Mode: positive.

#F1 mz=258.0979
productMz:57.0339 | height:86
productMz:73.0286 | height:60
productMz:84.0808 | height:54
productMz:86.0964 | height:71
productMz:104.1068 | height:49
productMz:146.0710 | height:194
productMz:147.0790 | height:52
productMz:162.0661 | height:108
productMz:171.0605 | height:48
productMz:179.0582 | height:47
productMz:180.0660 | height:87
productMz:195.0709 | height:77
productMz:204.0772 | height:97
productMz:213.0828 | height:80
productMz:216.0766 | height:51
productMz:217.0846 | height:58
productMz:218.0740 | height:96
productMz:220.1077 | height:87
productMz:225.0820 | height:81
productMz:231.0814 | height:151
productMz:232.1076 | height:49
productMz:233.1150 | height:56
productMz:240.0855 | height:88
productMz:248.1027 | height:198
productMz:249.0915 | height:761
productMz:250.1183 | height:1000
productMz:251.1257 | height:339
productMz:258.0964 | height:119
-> By mass alone: 146.0710 C8H8N3+, 86.0964 C5H12N+, 84.0808 C5H10N+, 73.0286 C3H5O2+, 57.0339 C3H5O+. Formula: undetermined. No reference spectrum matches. Eluted at 35 s.

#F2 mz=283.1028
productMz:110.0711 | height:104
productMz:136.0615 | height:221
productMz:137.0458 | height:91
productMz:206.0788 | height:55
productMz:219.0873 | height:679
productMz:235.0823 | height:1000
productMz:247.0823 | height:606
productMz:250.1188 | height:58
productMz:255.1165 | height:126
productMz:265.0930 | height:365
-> Precursor loses H2O to 265.0930, 2 H2O to 247.0823, CH2O2 + H2O to 219.0873. Tentative formulas, best first: C11H15N4O5+ (score 0.75, explains 76%). Top candidate: [M+H]+ of C11H14N4O5. If C11H15N4O5+: fragment formulas: 265.0930 C11H13N4O4+, 247.0823 C11H11N4O3+, 235.0823 C10H11N4O3+, 219.0873 C10H11N4O2+, 137.0458 C5H5N4O+, 110.0711 C5H8N3+. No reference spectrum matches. Eluted at 43 s.

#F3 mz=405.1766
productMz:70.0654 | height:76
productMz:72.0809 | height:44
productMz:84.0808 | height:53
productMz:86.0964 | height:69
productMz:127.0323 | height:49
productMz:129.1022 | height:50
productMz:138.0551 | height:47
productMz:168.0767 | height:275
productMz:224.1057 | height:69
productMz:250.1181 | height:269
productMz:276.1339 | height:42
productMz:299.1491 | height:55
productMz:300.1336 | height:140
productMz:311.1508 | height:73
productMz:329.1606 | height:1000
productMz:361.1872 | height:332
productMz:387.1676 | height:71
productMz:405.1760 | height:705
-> Best ion formula, uncertain: C19H25N4O6+. Confidence 0.75. Eluted at 39 s.
Assigned peaks: 405.1760 = C19H25N4O6+ precursor | 361.1872 = C18H25N4O4+ (CO2 lost) | 329.1606 = C17H21N4O3+ (C2H4O3 lost) | 311.1508 = C17H19N4O2+ (C2H6O4 lost) | 300.1336 = C16H18N3O3+ | 276.1339 = C14H18N3O3+ | 250.1181 = C12H16N3O3+ | 168.0767 = C7H10N3O2+ | 138.0551 = C7H8NO2+ | 129.1022 = C6H13N2O+ | 86.0964 = C5H12N+ | 84.0808 = C5H10N+ | 72.0809 = C4H10N+ | 70.0654 = C4H8N+

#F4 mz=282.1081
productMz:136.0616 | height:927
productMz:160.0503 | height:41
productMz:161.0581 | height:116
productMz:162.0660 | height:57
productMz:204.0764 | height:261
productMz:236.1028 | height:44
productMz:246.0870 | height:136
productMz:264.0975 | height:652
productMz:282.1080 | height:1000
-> Best ion formula, uncertain: C12H16N3O5+. Confidence 0.76. Eluted at 24 s.
Assigned peaks: 282.1080 = C12H16N3O5+ precursor | 264.0975 = C12H14N3O4+ (H2O lost) | 246.0870 = C12H12N3O3+ (2 H2O lost) | 236.1028 = C11H14N3O3+ (CH2O2 lost) | 204.0764 = C10H10N3O2+ (C2H6O3 lost) | 162.0660 = C8H8N3O+ | 161.0581 = C8H7N3O+• | 160.0503 = C8H6N3O+

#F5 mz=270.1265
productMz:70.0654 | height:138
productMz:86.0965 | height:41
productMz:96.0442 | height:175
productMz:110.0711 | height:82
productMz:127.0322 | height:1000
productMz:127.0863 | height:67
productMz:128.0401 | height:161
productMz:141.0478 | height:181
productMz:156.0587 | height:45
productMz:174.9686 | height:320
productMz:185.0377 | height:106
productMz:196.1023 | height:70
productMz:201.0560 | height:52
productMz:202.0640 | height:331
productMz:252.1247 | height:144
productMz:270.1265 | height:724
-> Precursor loses C5H8 to 202.0640. By mass alone: 127.0863 C6H11N2O+, 110.0711 C5H8N3+, 96.0442 C5H6NO+, 70.0654 C4H8N+. Formula: undetermined. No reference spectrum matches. Eluted at 30 s.

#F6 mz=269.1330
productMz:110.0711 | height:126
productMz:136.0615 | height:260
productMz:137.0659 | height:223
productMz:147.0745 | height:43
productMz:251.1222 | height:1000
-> Precursor loses H2O to 251.1222. By mass alone: 110.0711 C5H8N3+. Tentative formulas, best first: C8H18N6NaO3+ (score 0.29, explains 78%). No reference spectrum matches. Eluted at 24 s.

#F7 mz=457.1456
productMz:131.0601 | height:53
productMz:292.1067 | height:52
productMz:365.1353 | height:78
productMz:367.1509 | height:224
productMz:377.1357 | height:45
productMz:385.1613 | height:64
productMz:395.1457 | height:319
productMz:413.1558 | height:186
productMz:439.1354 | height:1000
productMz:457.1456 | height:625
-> Precursor loses H2O to 439.1354, CO2 to 413.1558. By mass alone: 131.0601 C8H7N2+. Tentative formulas, best first: C20H21N6O7+ (score 0.22, explains 89%). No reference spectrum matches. Eluted at 32 s.

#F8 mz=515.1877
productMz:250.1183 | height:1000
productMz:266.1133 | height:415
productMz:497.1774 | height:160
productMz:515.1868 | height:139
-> Best ion formula, uncertain: C25H32NaO10+. This ion alone may not settle the call. Eluted at 34 s.

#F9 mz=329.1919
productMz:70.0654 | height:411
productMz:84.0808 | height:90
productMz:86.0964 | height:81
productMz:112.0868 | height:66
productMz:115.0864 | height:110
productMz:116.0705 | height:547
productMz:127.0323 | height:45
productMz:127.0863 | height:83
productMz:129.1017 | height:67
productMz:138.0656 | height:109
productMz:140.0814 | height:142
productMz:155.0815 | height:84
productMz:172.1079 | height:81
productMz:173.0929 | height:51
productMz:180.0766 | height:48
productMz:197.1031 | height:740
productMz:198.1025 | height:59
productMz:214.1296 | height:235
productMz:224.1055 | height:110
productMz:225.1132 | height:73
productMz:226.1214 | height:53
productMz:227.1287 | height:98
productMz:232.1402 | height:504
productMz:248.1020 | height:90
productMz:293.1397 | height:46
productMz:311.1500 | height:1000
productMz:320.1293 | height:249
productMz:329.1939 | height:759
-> Likely formula C13H24N6O4 ([M+H]+, ion C13H25N6O4+). Class: Polypeptides. Confidence 0.93. Eluted at 36 s.
Assigned peaks: 329.1939 = C13H25N6O4+ precursor | 232.1402 = C8H18N5O3+ (C5H7NO lost) | 214.1296 = C8H16N5O2+ | 198.1025 = C12H12N3+ | 197.1031 = C8H13N4O2+ | 180.0766 = C8H10N3O2+ | 172.1079 = C7H14N3O2+ | 155.0815 = C7H11N2O2+ | 140.0814 = C6H10N3O+ | 138.0656 = C6H8N3O+ | 129.1017 = C6H13N2O+ | 127.0863 = C6H11N2O+ | 116.0705 = C5H10NO2+ | 115.0864 = C5H11N2O+ | 112.0868 = C5H10N3+ | 86.0964 = C5H12N+ | 84.0808 = C5H10N+ | 70.0654 = C4H8N+

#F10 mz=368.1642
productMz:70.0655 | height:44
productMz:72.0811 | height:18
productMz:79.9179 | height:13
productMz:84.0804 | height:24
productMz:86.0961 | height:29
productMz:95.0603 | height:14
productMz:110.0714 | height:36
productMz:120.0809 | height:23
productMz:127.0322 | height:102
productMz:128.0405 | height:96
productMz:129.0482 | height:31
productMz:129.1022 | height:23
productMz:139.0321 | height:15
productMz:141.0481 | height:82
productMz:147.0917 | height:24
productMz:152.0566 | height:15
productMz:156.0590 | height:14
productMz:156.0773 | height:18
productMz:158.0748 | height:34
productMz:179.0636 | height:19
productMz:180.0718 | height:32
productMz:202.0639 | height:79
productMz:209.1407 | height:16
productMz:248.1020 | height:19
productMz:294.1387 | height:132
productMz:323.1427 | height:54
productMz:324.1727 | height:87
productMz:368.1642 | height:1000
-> Precursor loses CH3NO to 323.1427. By mass alone: 147.0917 C9H11N2+, 129.1022 C6H13N2O+, 120.0809 C8H10N+, 110.0714 C5H8N3+, 95.0603 C5H7N2+, 86.0961 C5H12N+, 84.0804 C5H10N+, 72.0811 C4H10N+, 70.0655 C4H8N+. Often a marker: 120.0809 (phenylalanine immonium), 110.0714 (histidine immonium), 86.0961 (leucine or isoleucine immonium); isomers are possible. Formula: undetermined. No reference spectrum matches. Eluted at 48 s.

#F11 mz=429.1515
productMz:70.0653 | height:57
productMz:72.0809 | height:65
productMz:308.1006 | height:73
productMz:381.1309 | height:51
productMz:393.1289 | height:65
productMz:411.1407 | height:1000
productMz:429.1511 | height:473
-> Precursor loses H2O to 411.1407. By mass alone: 72.0809 C4H10N+, 70.0653 C4H8N+. Formula: undetermined. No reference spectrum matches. Eluted at 39 s.

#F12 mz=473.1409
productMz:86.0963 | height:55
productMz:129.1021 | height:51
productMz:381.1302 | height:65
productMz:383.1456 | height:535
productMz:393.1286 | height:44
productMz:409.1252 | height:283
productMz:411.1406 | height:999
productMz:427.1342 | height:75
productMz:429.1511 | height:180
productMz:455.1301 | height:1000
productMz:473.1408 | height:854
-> Best ion formula, uncertain: C22H26NaO10+. Confidence 0.53. Eluted at 37 s.
Assigned peaks: 473.1408 = C22H26NaO10+ precursor | 455.1301 = C22H24NaO9+ (H2O lost) | 429.1511 = C21H26NaO8+ (CO2 lost) | 411.1406 = C21H24NaO7+ (CH2O3 lost) | 409.1252 = C21H22NaO7+ (CH2O2 + H2O lost) | 383.1456 = C20H24NaO6+ (C2H2O4 lost) | 381.1302 = C20H22NaO6+ (C2H4O4 lost)

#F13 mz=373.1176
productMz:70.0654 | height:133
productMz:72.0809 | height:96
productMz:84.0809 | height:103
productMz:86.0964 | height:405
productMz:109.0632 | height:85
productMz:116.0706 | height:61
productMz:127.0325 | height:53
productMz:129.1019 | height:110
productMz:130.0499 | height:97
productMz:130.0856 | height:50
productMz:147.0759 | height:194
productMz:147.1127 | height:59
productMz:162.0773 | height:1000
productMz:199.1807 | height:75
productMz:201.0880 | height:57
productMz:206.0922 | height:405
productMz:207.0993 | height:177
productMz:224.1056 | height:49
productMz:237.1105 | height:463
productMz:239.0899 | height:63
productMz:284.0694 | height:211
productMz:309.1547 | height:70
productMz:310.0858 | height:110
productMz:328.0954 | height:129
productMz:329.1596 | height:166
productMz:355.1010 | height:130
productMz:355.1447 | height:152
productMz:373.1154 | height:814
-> Precursor loses CH3NO to 328.0954. By mass alone: 162.0773 C7H8N5+, 147.1127 C6H15N2O2+, 147.0759 C5H11N2O3+, 130.0856 C6H12NO2+, 130.0499 C5H8NO3+, 129.1019 C6H13N2O+, 116.0706 C5H10NO2+, 86.0964 C5H12N+, 84.0809 C5H10N+, 72.0809 C4H10N+, 70.0654 C4H8N+. Often a marker: 86.0964 (leucine or isoleucine immonium); isomers are possible. Formula: undetermined. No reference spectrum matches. Eluted at 49 s.

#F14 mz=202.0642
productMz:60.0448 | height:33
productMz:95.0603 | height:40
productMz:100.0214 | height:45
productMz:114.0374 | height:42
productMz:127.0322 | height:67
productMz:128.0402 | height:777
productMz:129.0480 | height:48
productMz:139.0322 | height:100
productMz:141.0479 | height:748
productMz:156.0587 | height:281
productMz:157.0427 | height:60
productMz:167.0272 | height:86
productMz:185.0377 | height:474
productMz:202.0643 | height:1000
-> Tentatively Ovothiol A, Cn1cnc(S)c1CC(N)C(=O)O (C7H11N3O2S, [M+H]+). Class: Carboxylic acids and derivatives. Confidence 0.54. Eluted at 39 s.
Assigned peaks: 202.0643 = C7H12N3O2S+ precursor | 185.0377 = C7H9N2O2S+ (NH3 lost) | 167.0272 = C7H7N2OS+ (H2O + NH3 lost) | 157.0427 = C6H9N2OS+ (CH3NO lost) | 156.0587 = C6H10N3S+ (CH2O2 lost) | 141.0479 = C6H9N2S+ (CH3NO2 lost) | 139.0322 = C6H7N2S+ (CH5NO2 lost) | 129.0480 = C5H9N2S+ (C2H3NO2 lost) | 127.0322 = C5H7N2S+ (C2H5NO2 lost) | 114.0374 = C5H8NS+ (C2H4N2O2 lost) | 100.0214 = C4H6NS+ | 95.0603 = C5H7N2+ | 60.0448 = C2H6NO+
Structure candidates for C7H11N3O2S [M+H]+, most likely first: 0.54 Ovothiol A, Cn1cnc(S)c1CC(N)C(=O)O | 0.09 Cn1cnc(CC(N)C(=O)O)c1S | 0.05 Cn1c(CC(N)C(=O)O)c[nH]c1=S | 0.32 other

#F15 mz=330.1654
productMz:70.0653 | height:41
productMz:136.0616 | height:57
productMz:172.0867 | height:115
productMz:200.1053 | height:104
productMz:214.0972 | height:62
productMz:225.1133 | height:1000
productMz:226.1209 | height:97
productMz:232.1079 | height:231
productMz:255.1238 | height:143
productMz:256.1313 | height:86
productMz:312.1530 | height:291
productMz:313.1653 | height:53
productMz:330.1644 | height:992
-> By mass alone: 136.0616 C5H6N5+. Formula: undetermined. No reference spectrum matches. Eluted at 30 s.

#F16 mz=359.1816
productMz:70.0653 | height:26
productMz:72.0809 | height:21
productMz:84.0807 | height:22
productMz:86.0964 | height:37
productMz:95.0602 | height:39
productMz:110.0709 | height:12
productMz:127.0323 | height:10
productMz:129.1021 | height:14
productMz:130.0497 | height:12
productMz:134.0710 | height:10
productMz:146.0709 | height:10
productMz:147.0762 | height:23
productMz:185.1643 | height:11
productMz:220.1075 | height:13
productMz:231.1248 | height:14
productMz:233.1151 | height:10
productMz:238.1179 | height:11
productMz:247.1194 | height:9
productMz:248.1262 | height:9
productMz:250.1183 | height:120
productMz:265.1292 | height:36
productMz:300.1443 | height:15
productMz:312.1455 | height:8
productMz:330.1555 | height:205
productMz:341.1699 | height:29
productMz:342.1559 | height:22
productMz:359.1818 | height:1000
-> Precursor loses NH3 to 342.1559, H2O to 341.1699. Tentative formulas, best first: C17H23N6O3+ (score 0.67, explains 95%). Top candidate: [M+H]+ of C17H22N6O3. If C17H23N6O3+: fragment formulas: 342.1559 C17H20N5O3+, 330.1555 C16H20N5O3+, 312.1455 C16H18N5O2+, 300.1443 C15H18N5O2+, 265.1292 C12H17N4O3+, 250.1183 C12H16N3O3+, 247.1194 C12H15N4O2+, 238.1179 C11H16N3O3+, 233.1151 C10H13N6O+, 220.1075 C11H14N3O2+, 147.0762 C5H11N2O3+, 146.0709 C8H8N3+, 134.0710 C7H8N3+, 130.0497 C5H8NO3+, 129.1021 C6H13N2O+, 110.0709 C5H8N3+, 95.0602 C5H7N2+, 86.0964 C5H12N+, 84.0807 C5H10N+, 72.0809 C4H10N+, 70.0653 C4H8N+. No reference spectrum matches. Eluted at 27 s.

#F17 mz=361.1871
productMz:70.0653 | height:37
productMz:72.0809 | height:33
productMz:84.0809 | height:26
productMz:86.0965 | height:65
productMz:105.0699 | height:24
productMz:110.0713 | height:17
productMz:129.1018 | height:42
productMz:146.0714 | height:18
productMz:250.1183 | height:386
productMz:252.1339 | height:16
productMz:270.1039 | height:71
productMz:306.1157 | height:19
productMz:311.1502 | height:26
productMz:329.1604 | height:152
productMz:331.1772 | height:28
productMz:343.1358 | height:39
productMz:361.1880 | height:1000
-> Precursor loses CH4O to 329.1604. Tentative formulas, best first: C18H25N4O4+ (score 0.63, explains 75%). Top candidate: [M+H]+ of C18H24N4O4. If C18H25N4O4+: peaks explained: 329.1604 C17H21N4O3+, 311.1502 C17H19N4O2+, 252.1339 C12H18N3O3+, 250.1183 C12H16N3O3+, 146.0714 C8H8N3+, 129.1018 C6H13N2O+, 110.0713 C5H8N3+, 105.0699 C8H9+, 86.0965 C5H12N+, 84.0809 C5H10N+, 72.0809 C4H10N+, 70.0653 C4H8N+. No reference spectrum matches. Eluted at 35 s.

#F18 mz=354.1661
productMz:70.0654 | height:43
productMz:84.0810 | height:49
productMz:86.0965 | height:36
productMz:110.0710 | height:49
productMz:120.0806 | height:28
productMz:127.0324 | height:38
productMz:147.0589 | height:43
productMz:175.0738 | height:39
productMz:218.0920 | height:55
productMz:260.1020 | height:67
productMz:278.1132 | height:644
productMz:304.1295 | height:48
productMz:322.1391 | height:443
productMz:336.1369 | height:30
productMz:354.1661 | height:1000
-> Precursor loses CH4O to 322.1391. By mass alone: 110.0710 C5H8N3+, 86.0965 C5H12N+, 84.0810 C5H10N+, 70.0654 C4H8N+. Tentative formulas, best first: C16H24N3O6+ (score 0.09, explains 79%). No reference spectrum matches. Eluted at 43 s.

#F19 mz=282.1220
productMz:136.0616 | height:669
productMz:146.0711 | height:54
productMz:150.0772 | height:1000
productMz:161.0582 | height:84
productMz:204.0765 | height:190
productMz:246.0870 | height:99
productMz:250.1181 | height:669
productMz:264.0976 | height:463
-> By mass alone: 150.0772 C6H8N5+, 146.0711 C8H8N3+, 136.0616 C5H6N5+. Often a marker: 136.0616 (protonated adenine); isomers are possible. Formula: undetermined. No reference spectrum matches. Eluted at 31 s.

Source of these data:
Source given for the study: environmental samples
MS platform: Q Exactive
Sample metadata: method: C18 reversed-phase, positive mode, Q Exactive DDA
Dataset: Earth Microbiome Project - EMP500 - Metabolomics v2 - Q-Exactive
